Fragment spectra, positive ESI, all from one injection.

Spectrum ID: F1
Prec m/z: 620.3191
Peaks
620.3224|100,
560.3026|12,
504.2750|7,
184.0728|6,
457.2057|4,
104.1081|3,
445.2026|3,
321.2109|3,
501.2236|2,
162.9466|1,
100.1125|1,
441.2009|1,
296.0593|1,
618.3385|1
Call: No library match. Formula: undetermined. By mass alone: 104.1081 C5H14NO+, 100.1125 C6H14N+. Possible markers: 104.1081 (choline). Retention 1.7 min.

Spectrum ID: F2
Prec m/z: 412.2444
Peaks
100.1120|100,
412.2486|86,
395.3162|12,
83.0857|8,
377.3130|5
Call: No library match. Ranked ion formulas (unconfirmed): C20H34N3O6+ 0.13. By mass alone: 100.1120 C6H14N+, 83.0857 C6H11+. Retention 1.8 min.

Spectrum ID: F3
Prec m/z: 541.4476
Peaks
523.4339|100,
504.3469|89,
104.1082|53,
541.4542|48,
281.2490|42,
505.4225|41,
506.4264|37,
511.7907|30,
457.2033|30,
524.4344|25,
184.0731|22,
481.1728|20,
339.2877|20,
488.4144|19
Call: Tentative composition C32H61O6+. Retention 1.8 min.

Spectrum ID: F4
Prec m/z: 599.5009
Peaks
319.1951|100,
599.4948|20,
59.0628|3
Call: Tentative composition C34H67N2O6+. This ion alone may not settle the call. Retention 1.8 min.

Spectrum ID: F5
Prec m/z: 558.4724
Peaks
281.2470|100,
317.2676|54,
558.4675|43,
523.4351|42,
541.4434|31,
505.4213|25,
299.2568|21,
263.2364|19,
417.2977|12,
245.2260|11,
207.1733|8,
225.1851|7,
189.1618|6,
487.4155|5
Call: Tentative composition C32H64NO6+. (p = 0.89). Retention 1.8 min.
Peaks: 207.1733 = C14H23O+ | 225.1851 = C14H25O2+ | 245.2260 = C18H29+ | 263.2364 = C18H31O+ | 281.2470 = C18H33O2+ | 299.2568 = C18H35O3+ | 317.2676 = C18H37O4+ | 487.4155 = C32H55O3+ (loss of H9NO3) | 523.4351 = C32H59O5+ (loss of H2O + NH3) | 558.4675 = C32H64NO6+ (precursor)

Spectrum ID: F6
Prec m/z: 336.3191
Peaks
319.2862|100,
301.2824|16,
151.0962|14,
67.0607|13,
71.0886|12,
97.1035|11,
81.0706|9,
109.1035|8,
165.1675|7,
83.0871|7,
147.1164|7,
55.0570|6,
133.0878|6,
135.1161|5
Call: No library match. Formula: undetermined. Neutral losses: H2O + NH3 to 301.2824. By mass alone: 81.0706 C6H9+. Retention 1.9 min.

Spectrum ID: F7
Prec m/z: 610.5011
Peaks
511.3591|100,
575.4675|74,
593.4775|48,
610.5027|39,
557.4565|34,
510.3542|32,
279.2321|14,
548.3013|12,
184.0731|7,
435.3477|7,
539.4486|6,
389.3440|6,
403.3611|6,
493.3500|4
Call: Likely formula C36H64O6 ([M+NH4]+, ion C36H68NO6+). (p = 0.97). Retention 1.9 min.
Peaks: 279.2321 = C18H31O2+ | 389.3440 = C26H45O2+ | 435.3477 = C27H47O4+ | 539.4486 = C36H59O3+ (loss of H9NO3) | 557.4565 = C36H61O4+ (loss of 2 H2O + NH3) | 575.4675 = C36H63O5+ (loss of H2O + NH3) | 593.4775 = C36H65O6+ (loss of NH3) | 610.5027 = C36H68NO6+ (precursor)

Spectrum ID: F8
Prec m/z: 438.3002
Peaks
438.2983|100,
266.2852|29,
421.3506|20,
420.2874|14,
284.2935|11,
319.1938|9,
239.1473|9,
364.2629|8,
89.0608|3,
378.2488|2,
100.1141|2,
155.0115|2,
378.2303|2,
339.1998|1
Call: Probably LPE O-16:1, C21H44NO6P, as [M+H]+. A better scan would help confirm this. (p = 0.71). Retention 1.9 min.
Peaks: 155.0115 = C3H8O5P+ | 266.2852 = C18H36N+ | 284.2935 = C18H38NO+ | 364.2629 = C18H39NO4P+ (loss of C3H6O2) | 420.2874 = C21H43NO5P+ (loss of H2O) | 438.2983 = C21H45NO6P+ (precursor)

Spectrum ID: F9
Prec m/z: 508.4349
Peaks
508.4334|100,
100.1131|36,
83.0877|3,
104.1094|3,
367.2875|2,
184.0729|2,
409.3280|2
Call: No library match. Ranked ion formulas (unconfirmed): C31H58NO4+ 0.19. By mass alone: 100.1131 C6H14N+. Retention 2.0 min.

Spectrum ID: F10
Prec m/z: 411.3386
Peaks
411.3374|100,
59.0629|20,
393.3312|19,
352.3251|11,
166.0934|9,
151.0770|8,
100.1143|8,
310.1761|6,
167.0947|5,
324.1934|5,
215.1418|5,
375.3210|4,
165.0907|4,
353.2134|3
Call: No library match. Formula: undetermined. Retention 2.0 min.

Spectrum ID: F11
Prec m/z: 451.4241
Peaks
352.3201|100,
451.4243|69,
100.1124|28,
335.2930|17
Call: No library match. Ranked ion formulas (unconfirmed): C28H55N2O2+ 0.53. If C28H55N2O2+: assigned ions: 352.3201 C22H42NO2+, 335.2930 C22H39O2+, 100.1124 C6H14N+. Retention 2.0 min.

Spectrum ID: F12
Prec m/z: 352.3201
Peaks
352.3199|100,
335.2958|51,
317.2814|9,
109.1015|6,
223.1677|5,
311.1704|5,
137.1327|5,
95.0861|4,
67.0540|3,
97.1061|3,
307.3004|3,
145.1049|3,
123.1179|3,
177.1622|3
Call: Tentative composition C22H42NO2+. (p = 0.64). Retention 2.1 min.
Peaks: 67.0540 = C5H7+ | 95.0861 = C7H11+ | 109.1015 = C8H13+ | 123.1179 = C9H15+ | 137.1327 = C10H17+ | 307.3004 = C21H39O+ (loss of CH3NO) | 335.2958 = C22H39O2+ (loss of NH3) | 352.3199 = C22H42NO2+ (precursor)

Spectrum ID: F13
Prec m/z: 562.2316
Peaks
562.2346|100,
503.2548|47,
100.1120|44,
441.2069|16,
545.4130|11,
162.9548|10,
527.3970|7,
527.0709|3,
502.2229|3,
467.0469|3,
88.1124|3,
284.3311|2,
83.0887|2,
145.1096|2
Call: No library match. Formula: undetermined. By mass alone: 100.1120 C6H14N+, 88.1124 C5H14N+. Retention 2.1 min.

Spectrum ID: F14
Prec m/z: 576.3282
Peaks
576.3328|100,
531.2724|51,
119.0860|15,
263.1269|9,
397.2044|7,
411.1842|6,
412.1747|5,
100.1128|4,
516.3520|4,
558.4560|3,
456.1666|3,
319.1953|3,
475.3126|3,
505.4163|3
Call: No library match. Formula: undetermined. Neutral losses: C2H7N to 531.2724. By mass alone: 119.0860 C9H11+, 100.1128 C6H14N+. Retention 2.1 min.

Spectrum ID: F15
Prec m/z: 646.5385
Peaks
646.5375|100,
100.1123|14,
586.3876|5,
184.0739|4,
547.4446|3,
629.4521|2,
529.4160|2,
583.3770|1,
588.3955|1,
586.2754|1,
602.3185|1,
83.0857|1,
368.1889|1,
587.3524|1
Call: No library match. Formula: undetermined. By mass alone: 100.1123 C6H14N+, 83.0857 C6H11+. Retention 2.1 min.

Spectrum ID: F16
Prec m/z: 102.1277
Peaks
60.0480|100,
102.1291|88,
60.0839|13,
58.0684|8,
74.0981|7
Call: Tentative composition C6H16N+. Retention 2.2 min.

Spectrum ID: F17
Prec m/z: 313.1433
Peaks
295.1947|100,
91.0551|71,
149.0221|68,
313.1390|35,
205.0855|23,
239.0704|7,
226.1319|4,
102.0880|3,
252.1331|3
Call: The ion is C19H21O4+. A better scan would help confirm this. Retention 2.2 min.

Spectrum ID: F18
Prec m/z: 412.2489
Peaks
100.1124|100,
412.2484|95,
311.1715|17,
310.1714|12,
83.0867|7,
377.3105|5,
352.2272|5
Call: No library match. Formula: undetermined. By mass alone: 100.1124 C6H14N+, 83.0867 C6H11+. Retention 2.2 min.

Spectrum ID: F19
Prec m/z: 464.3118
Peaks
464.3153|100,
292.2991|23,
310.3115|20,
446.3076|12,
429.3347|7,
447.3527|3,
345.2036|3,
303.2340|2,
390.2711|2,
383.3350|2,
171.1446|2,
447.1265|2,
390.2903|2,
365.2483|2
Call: A weak lead: LPE O-18:2, C23H46NO6P, [M+H]+. A better scan would help confirm this. (p = 0.55). Retention 2.2 min.
Peaks: 292.2991 = C20H38N+ | 303.2340 = C20H31O2+ | 310.3115 = C20H40NO+ | 464.3153 = C23H47NO6P+ (precursor)

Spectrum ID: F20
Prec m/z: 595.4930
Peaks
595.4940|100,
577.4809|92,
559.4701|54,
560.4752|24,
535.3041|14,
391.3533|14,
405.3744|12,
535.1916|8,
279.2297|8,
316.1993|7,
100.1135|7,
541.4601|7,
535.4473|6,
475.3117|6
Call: Likely formula C36H66O6 ([M+H]+, ion C36H67O6+). A better scan would help confirm this. (p = 0.76). Retention 2.2 min.
Chance of each structure for C36H66O6 [M+H]+: 0.15 CCCCCCC(O)CC=CCCCCCCC(C(=O)O)C(=CCC(O)CCCCCC)CCCCCCCC(=O)O | 0.06 CCCCCCC(O)CC=CCCCCCCC(C(=O)O)C(=CCCCCCCCCO)CCCCCCCC(=O)O | 0.79 none of these
Peaks: 405.3744 = C27H49O2+ | 541.4601 = C36H61O3+ (loss of 3 H2O) | 559.4701 = C36H63O4+ (loss of 2 H2O) | 577.4809 = C36H65O5+ (loss of H2O) | 595.4940 = C36H67O6+ (precursor)

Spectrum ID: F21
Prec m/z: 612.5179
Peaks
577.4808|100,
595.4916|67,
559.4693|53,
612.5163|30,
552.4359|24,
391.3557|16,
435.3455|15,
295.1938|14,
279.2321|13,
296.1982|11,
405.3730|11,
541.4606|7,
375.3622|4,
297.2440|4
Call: Likely formula C36H66O6 ([M+NH4]+, ion C36H70NO6+). (p = 0.86). Retention 2.2 min.
Peaks: 279.2321 = C18H31O2+ | 296.1982 = C17H28O4+• | 375.3622 = C26H47O+ | 391.3557 = C26H47O2+ | 405.3730 = C27H49O2+ | 541.4606 = C36H61O3+ (loss of H9NO3) | 552.4359 = C33H60O6+• | 559.4693 = C36H63O4+ (loss of 2 H2O + NH3) | 577.4808 = C36H65O5+ (loss of H2O + NH3) | 595.4916 = C36H67O6+ (loss of NH3) | 612.5163 = C36H70NO6+ (precursor)

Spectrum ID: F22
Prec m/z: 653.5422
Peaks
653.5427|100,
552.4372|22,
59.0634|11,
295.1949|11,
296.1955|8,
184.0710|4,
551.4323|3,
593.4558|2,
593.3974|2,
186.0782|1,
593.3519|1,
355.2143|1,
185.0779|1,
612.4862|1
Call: Tentative composition C38H73N2O6+. This ion alone may not settle the call. (p = 0.73). Retention 2.2 min.
Peaks: 185.0779 = C4H13N2O6+ | 295.1949 = C20H25NO+• | 551.4323 = C33H59O6+ | 552.4372 = C33H60O6+• | 653.5427 = C38H73N2O6+ (precursor)

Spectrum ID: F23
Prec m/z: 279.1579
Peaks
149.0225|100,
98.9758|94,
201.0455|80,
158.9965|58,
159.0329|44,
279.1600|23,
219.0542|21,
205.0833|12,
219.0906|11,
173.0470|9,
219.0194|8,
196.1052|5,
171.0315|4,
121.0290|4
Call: Likely calcium adduct ion: CaC10H27N2O4+. (p = 0.73). Retention 2.2 min.

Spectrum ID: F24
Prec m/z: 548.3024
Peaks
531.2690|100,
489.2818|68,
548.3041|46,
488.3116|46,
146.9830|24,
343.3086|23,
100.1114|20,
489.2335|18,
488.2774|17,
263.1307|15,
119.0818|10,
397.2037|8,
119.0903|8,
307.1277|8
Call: Tentative composition C33H42NO6+. A better scan would help confirm this. Retention 2.2 min.

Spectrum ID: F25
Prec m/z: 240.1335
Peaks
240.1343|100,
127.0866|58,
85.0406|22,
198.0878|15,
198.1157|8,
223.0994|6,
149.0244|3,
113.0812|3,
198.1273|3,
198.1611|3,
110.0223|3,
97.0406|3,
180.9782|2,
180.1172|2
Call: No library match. Ranked ion formulas (unconfirmed): C11H18N3O3+ 0.08. Neutral losses: C3H6 to 198.0878. By mass alone: 85.0406 C3H5N2O+. Retention 2.2 min.

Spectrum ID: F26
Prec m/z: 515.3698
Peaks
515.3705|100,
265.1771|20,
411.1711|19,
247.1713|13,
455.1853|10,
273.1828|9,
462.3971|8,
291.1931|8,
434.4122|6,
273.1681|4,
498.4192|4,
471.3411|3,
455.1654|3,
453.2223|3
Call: Tentative composition C30H52NaO5+. A better scan would help confirm this. Retention 2.3 min.

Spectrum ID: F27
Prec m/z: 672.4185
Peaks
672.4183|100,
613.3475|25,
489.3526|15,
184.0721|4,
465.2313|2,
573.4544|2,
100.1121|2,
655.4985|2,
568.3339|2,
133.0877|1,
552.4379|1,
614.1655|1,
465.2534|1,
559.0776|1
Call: Tentative composition C33H64NNaO9P+. (p = 0.65). Retention 2.3 min.
Peaks: 100.1121 = C6H14N+ | 552.4379 = C29H63NO6P+ | 613.3475 = C30H55NaO9P+ (loss of C3H9N) | 672.4183 = C33H64NNaO9P+ (precursor)

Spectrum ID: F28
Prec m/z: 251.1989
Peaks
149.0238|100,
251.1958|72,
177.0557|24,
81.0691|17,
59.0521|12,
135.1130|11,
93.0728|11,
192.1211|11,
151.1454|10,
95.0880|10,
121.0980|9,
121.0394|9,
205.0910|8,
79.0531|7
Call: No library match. Formula: undetermined. Retention 2.3 min.

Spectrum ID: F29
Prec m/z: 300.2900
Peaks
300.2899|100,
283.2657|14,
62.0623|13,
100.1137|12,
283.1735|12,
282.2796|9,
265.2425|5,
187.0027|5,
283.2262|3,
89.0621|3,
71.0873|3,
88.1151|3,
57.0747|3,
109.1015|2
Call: The ion is C18H38NO2+. Retention 2.3 min.

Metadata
Run type: pooled QC
Method: reversed-phase LC-MS, positive mode, QTOF
Dataset: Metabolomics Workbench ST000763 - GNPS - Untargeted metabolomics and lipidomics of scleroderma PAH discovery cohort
